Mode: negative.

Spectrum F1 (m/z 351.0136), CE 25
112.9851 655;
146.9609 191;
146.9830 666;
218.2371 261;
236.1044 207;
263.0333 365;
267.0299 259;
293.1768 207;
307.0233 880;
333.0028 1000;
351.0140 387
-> Losses from the precursor: H2O to 333.0028, CO2 to 307.0233. C16H8NaO8-; most likely C16H10O8 as [M+Na-2H]-. No structure assigned. Another ion of the same compound would help confirm this. (p = 0.89). RT 64 s.

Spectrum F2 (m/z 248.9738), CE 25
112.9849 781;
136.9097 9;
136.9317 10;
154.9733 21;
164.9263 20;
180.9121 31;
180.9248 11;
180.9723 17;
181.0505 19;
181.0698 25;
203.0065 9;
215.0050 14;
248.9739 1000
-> Likely inorganic or metal-containing ion. (p = 0.80) The spectrum may be mixed. RT 64 s.

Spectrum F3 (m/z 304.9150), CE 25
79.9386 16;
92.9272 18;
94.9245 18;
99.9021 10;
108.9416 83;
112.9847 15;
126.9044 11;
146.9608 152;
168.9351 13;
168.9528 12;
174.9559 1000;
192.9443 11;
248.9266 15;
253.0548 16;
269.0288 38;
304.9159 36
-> Likely inorganic or metal-containing ion. (p = 0.80). RT 65 s.

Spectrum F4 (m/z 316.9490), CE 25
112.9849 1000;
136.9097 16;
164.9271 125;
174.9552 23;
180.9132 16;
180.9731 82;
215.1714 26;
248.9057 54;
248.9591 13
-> Likely inorganic or metal-containing ion. (p = 0.80). RT 66 s.

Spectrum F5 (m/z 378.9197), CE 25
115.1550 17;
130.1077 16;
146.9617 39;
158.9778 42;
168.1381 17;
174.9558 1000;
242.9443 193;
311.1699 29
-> Likely inorganic or metal-containing ion. (p = 0.80). RT 66 s.

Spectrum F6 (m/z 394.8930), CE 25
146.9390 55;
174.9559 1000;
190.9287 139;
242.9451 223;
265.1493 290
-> Likely inorganic or metal-containing ion. (p = 0.80). RT 66 s.

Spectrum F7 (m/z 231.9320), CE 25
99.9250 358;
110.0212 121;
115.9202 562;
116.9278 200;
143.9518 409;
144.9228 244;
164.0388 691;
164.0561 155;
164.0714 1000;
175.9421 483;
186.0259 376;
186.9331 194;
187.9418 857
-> Likely inorganic or metal-containing ion. (p = 0.80). RT 68 s.

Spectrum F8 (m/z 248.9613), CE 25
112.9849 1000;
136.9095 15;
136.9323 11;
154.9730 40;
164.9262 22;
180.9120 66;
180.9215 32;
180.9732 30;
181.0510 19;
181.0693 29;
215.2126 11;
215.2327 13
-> Likely inorganic or metal-containing ion. This scan alone may not settle the call. (p = 0.78). RT 68 s.

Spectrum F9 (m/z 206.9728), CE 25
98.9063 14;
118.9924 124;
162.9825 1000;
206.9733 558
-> Losses from the precursor: CO2 to 162.9825. Ion formula probably C4F5O4-. (p = 0.50). RT 68 s.
Structure candidates for C4HF5O4 [M-H]-, most likely first: 2,2,3,3-tetrafluoro-4-fluorooxy-4-oxobutanoic acid, O=C(O)C(F)(F)C(F)(F)C(=O)OF (0.06); O=C(O)OC(=O)C(F)(F)C(F)(F)F (in silico) (0.05); something else (0.89)

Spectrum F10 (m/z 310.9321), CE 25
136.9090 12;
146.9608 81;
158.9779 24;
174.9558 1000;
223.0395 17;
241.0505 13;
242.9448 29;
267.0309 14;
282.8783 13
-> Likely inorganic or metal-containing ion. (p = 0.80) The spectrum may be mixed. RT 69 s.

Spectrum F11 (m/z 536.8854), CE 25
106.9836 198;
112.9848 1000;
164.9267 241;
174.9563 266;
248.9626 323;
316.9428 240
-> Likely inorganic or metal-containing ion. (p = 0.80). RT 69 s.

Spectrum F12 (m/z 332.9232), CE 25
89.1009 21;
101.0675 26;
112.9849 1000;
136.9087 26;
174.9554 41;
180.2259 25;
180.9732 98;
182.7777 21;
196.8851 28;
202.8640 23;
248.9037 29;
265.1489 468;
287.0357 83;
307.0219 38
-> Likely inorganic or metal-containing ion. This scan alone may not settle the call. (p = 0.78). RT 69 s.

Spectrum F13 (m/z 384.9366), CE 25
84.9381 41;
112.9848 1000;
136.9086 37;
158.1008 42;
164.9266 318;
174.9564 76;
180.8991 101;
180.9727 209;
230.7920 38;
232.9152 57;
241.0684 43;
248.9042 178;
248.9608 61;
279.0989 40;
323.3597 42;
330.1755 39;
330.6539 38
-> Likely inorganic or metal-containing ion. (p = 0.80). RT 69 s.

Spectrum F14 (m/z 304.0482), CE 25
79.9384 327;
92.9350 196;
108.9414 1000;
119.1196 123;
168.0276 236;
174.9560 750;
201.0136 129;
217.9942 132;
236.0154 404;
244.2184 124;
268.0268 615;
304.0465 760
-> Losses from the precursor: 2 H2O to 268.0268. RT 70 s.

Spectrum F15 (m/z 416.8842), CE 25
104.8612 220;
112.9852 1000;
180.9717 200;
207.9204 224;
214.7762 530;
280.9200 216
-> Likely inorganic or metal-containing ion. (p = 0.65). RT 70 s.

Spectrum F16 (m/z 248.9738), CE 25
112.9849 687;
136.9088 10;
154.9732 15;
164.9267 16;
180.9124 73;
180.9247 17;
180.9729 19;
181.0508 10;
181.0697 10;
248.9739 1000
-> Likely inorganic or metal-containing ion. This scan alone may not settle the call. (p = 0.78) The spectrum may be mixed. RT 71 s.

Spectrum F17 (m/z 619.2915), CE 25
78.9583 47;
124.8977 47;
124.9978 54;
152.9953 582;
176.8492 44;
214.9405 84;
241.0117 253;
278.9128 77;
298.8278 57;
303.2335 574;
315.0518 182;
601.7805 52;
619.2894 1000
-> Ion formula probably C29H48O12P-. This spectrum alone may not be enough to confirm it. (p = 0.74). RT 71 s.

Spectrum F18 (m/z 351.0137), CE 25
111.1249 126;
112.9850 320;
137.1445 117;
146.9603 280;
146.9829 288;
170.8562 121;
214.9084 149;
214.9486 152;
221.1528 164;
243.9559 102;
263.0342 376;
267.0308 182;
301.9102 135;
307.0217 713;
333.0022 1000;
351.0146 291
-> Losses from the precursor: H2O to 333.0022. Ion formula C16H8NaO8-; adduct and structure open. Another ion of the same compound would help confirm this. RT 71 s.

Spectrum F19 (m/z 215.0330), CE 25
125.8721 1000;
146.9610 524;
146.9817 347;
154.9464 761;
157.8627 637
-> Likely inorganic or metal-containing ion. (p = 0.80). RT 71 s.

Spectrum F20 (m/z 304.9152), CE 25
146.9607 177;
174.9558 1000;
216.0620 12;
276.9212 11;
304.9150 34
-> Likely inorganic or metal-containing ion. This scan alone may not settle the call. (p = 0.78). RT 72 s.

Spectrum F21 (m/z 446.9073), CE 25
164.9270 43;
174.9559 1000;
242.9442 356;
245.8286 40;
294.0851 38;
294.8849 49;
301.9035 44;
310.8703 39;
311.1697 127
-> Likely inorganic or metal-containing ion. (p = 0.80). RT 72 s.

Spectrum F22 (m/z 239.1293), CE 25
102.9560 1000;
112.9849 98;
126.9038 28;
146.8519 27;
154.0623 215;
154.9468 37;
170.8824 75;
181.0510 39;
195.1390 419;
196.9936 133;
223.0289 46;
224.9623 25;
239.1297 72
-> Losses from the precursor: CO2 to 195.1390. The spectrum may be mixed. RT 72 s.

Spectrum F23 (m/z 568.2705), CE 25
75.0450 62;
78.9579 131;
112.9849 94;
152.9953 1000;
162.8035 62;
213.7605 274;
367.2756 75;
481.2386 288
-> Tentatively the lipid LPS 22:6 (C28H44NO9P, [M-H]-). This scan alone may not settle the call. (p = 0.62). RT 72 s.

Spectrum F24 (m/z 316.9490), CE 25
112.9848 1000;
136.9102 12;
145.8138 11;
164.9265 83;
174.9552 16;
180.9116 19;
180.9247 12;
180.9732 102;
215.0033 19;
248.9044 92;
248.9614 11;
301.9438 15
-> Likely inorganic or metal-containing ion. (p = 0.80). RT 73 s.

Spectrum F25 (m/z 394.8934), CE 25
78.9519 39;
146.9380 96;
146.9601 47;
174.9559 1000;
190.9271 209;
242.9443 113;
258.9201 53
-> Likely inorganic or metal-containing ion. (p = 0.80). RT 73 s.

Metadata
Sample origin: Homo sapiens
MS platform: ABI Sciex 6600 TripleTOF
Sample metadata: strain: PLC/PRF/5 (PLC) hepatocellular carcinoma cell line; material: Cultured cells; genotype: circLARP2 knockout; chromatography: HILIC; ACQUITY UPLC BEH Amide (100 x 2.1mm,1.7um)
Data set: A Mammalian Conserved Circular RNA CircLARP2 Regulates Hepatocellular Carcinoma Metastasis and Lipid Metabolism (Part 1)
